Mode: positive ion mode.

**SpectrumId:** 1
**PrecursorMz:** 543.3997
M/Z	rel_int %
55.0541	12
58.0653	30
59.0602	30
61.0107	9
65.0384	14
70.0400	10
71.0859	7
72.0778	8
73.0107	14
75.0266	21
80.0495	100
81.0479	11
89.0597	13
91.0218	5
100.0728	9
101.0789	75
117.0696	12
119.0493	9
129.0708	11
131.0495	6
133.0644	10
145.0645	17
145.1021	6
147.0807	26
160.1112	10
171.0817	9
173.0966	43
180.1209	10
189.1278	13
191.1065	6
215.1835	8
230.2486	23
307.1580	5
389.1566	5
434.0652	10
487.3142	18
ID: Small ions: 117.0696 C9H9+, 89.0597 C4H9O2+, 80.0495 C5H6N+, 71.0859 C5H11+, 70.0400 C2H4N3+, 65.0384 C5H5+, 59.0602 C2H7N2+, 58.0653 C3H8N+, 55.0541 C4H7+. No confident formula. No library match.

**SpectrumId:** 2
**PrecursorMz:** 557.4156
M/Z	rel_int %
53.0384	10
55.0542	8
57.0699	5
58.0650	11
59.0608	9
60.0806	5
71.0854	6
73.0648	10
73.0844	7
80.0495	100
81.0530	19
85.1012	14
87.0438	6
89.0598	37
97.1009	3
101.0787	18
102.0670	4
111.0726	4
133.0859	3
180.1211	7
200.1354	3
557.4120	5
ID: Small ions: 89.0598 C4H9O2+, 87.0438 C4H7O2+, 85.1012 C6H13+, 80.0495 C5H6N+, 73.0648 C4H9O+, 71.0854 C5H11+, 60.0806 C3H10N+, 59.0608 C2H7N2+, 58.0650 C3H8N+, 57.0699 C4H9+, 55.0542 C4H7+, 53.0384 C4H5+. No confident formula. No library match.

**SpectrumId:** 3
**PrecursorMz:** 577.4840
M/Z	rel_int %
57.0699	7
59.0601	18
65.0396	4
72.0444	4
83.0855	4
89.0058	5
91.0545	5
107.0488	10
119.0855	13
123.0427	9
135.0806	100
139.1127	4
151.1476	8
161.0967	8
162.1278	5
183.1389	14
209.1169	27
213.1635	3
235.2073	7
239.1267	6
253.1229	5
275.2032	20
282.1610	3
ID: Small ions: 151.1476 C11H19+, 135.0806 C9H11O+, 119.0855 C9H11+, 59.0601 C2H7N2+, 57.0699 C4H9+. No confident formula. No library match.

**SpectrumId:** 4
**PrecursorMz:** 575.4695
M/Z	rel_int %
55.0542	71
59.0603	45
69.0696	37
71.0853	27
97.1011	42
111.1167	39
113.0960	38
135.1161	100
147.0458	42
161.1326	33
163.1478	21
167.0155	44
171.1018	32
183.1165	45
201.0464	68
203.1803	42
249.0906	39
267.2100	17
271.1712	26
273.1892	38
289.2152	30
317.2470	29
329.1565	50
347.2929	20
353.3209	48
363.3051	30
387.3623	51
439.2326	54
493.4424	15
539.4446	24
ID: Small ions: 171.1018 C9H15O3+, 163.1478 C12H19+, 161.1326 C12H17+, 135.1161 C10H15+, 113.0960 C7H13O+, 111.1167 C8H15+, 97.1011 C7H13+, 71.0853 C5H11+, 69.0696 C5H9+, 59.0603 C2H7N2+, 55.0542 C4H7+. No confident formula. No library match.

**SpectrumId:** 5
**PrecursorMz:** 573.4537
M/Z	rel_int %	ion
55.0190	30
57.0699	36	C4H9+
59.0602	68
69.0696	59	C5H9+
73.0647	74	C4H9O+
83.0855	30	C6H11+
111.1178	76	C8H15+
119.0859	81	C9H11+
121.1011	62	C9H13+
123.0797	82	C8H11O+
142.0781	49	C11H10+•
145.1013	16	C11H13+
163.1486	70	C12H19+
181.0834	29
187.1482	20	C14H19+
233.1579	45
243.1730	81
251.0710	16
253.1992	74
267.2341	37
271.1141	30
271.1711	29
295.2421	37	C22H31+
409.3452	100	C29H45O+
445.3330	51	C28H45O4+
491.4252	63	C35H55O+ loss of CH6O4
537.4327	94
ID: Ion formula probably C36H61O5+. Confidence 0.59.

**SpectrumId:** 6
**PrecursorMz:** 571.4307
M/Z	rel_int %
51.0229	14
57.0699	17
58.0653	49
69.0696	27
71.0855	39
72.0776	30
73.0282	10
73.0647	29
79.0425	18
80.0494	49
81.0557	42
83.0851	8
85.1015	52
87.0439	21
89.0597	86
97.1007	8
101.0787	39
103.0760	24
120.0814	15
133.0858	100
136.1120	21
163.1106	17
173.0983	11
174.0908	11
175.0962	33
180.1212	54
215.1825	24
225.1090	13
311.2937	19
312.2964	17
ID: Small ions: 136.1120 C9H14N+, 133.0858 C6H13O3+, 120.0814 C8H10N+, 103.0760 C5H11O2+, 97.1007 C7H13+, 89.0597 C4H9O2+, 87.0439 C4H7O2+, 85.1015 C6H13+, 83.0851 C6H11+, 80.0494 C5H6N+, 73.0647 C4H9O+, 73.0282 C3H5O2+, 71.0855 C5H11+, 69.0696 C5H9+, 58.0653 C3H8N+, 57.0699 C4H9+, 51.0229 C4H3+. No confident formula. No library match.

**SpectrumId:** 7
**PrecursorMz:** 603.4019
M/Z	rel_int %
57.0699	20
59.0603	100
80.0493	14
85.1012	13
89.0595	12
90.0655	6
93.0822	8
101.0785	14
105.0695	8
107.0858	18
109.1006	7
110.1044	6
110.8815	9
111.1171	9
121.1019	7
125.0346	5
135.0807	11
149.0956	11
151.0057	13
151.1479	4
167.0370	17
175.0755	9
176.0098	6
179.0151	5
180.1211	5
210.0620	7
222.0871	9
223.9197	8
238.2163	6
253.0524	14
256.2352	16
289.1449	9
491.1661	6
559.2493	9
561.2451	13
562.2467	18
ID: Small ions: 135.0807 C9H11O+, 111.1171 C8H15+, 109.1006 C8H13+, 107.0858 C8H11+, 105.0695 C8H9+, 89.0595 C4H9O2+, 85.1012 C6H13+, 80.0493 C5H6N+, 59.0603 C2H7N2+, 57.0699 C4H9+. Ranked ion formulas (unconfirmed): C34H55N2O7+ (64% of fragment height). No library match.

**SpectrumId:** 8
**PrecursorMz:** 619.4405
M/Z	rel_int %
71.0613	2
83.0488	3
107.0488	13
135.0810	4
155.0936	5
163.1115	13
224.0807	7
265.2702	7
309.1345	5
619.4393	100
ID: Small ions: 163.1115 C11H15O+, 135.0810 C9H11O+. No confident formula. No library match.

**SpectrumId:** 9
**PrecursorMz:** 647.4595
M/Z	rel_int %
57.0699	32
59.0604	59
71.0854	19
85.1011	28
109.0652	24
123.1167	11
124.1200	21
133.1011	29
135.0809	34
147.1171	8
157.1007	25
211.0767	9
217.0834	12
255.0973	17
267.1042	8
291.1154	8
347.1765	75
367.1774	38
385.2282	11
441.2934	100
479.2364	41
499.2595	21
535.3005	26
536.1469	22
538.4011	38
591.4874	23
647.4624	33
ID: Tentatively Irgafos 168, CC(C)(C)c1ccc(OP(Oc2ccc(C(C)(C)C)cc2C(C)(C)C)Oc2ccc(C(C)(C)C)cc2C(C)(C)C)c(C(C)(C)C)c1 (C42H63O3P, [M+H]+).

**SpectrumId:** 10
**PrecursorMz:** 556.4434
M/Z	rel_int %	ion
55.0543	6	C4H7+
57.0697	9	C4H9+
58.0653	5
71.0853	25	C5H11+
79.0540	4
80.0494	7
85.1012	10	C6H13+
87.0440	11	C4H7O2+
89.0596	100	C4H9O2+
108.0813	7
113.1326	10	C8H17+
117.0936	3
123.1168	5	C9H15+
133.0858	21	C6H13O3+
160.1256	7
161.0958	6	C11H13O+
212.1643	5	C12H22NO2+
223.1479	8	C17H19+
225.0001	4
229.1430	5	C12H21O4+
244.1324	8
256.1909	3
270.0722	4
311.2939	6
312.1230	4
346.0128	4
413.3046	11
425.1640	9
443.0609	6
498.3269	3
556.4479	4	precursor
ID: C28H62NO9+; most likely C28H58O9 as [M+NH4]+. No structure assigned. Confidence 0.89.
Candidates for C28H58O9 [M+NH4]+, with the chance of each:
Octaethylene glycol monododecyl ether, CCCCCCCCCCCCOCCOCCOCCOCCOCCOCCOCCOCCO (0.47)
not listed (0.53)

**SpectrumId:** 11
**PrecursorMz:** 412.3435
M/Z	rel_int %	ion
66.0147	14
69.0697	6	C5H9+
72.0806	10	C4H10N+
80.0495	16	C5H6N+
119.0857	9	C9H11+
123.1165	15	C9H15+
173.1321	7	C13H17+
261.2220	14
323.2587	100	C20H35O3+ loss of C4H11NO
369.1285	7
ID: Ion formula probably C24H46NO4+. Confidence 0.52.

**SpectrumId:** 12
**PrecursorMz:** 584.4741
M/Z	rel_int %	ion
57.0701	16	C4H9+
58.0652	7
71.0855	23	C5H11+
85.1010	12	C6H13+
89.0598	85	C4H9O2+
95.0853	27	C7H11+
109.0642	18	C7H9O+
133.0850	24	C6H13O3+
177.1633	24	C13H21+
244.1028	15	C7H18NO8+
250.1895	27
255.1951	7	C15H27O3+
283.2623	23	C18H35O2+
296.0824	19
311.2962	100
ID: C30H66NO9+; most likely C30H62O9 as [M+NH4]+. No structure assigned. Confidence 0.77.
Candidates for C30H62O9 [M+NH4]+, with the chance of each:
CCCCCCCCCCCCCCOCCOCCOCCOCCOCCOCCOCCOCCO (0.44)
CCCCCCCCCCOCCOCCOCCOCCOCCOCCOCCOCCOCCCC (0.08)
CCCCCCCOCCOCCOCCOCCOCCOCCOCCOCCOCCCCCCC (0.06)
CCCCCCCCOCCOCCOCCOCCOCCOCCOCCOCCOCCCCCC (0.05)
not listed (0.37)

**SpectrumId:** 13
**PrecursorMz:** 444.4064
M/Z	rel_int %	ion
59.0604	34
121.1031	4
311.2945	100	C20H39O2+
312.2968	4
ID: Ion formula probably C26H54NO4+. Confidence 0.79.
Candidates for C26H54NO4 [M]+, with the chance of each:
ethyl-bis(2-hydroxyethyl)-(2-octadecanoyloxyethyl)azanium, CCCCCCCCCCCCCCCCCC(=O)OCC[N+](CC)(CCO)CCO (0.06)
CCCCCCCCCCCCCCCCCC(=O)OCC[N+](C)(C)CCOCCO (in silico) (0.04)
not listed (0.90)

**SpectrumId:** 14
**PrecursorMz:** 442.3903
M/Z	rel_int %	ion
59.0603	15
65.0386	35	C5H5+
69.0696	21	C5H9+
80.0495	23
90.9768	9
97.1016	12	C7H13+
116.0702	16
128.0830	17
170.8913	14
175.1478	17	C13H19+
203.1790	11	C15H23+
232.1356	10
270.2775	17
309.2783	64	C20H37O2+
323.2938	91	C21H39O2+
330.1593	25
381.3929	100
384.9564	23
ID: Ion formula probably C26H52NO4+. Confidence 0.61.

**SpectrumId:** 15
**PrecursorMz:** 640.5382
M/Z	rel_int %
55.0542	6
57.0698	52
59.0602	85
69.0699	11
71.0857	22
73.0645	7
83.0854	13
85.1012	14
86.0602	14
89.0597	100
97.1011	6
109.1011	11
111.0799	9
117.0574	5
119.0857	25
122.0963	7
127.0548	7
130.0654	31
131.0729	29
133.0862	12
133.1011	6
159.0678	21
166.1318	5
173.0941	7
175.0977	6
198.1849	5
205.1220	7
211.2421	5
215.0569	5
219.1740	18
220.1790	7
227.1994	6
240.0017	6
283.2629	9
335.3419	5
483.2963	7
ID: Small ions: 133.1011 C10H13+, 133.0862 C6H13O3+, 130.0654 C9H8N+, 127.0548 C10H7+, 122.0963 C8H12N+, 119.0857 C9H11+, 109.1011 C8H13+, 97.1011 C7H13+, 89.0597 C4H9O2+, 86.0602 C4H8NO+, 85.1012 C6H13+, 83.0854 C6H11+, 71.0857 C5H11+, 69.0699 C5H9+, 59.0602 C2H7N2+, 57.0698 C4H9+, 55.0542 C4H7+. No confident formula. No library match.

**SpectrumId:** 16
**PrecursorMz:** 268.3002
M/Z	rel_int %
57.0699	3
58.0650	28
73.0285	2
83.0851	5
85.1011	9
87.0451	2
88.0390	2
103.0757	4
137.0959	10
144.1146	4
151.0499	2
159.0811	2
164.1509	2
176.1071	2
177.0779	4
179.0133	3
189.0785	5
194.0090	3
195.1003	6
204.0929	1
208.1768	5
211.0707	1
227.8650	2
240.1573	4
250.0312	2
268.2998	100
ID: Ion formula probably C18H38N+.
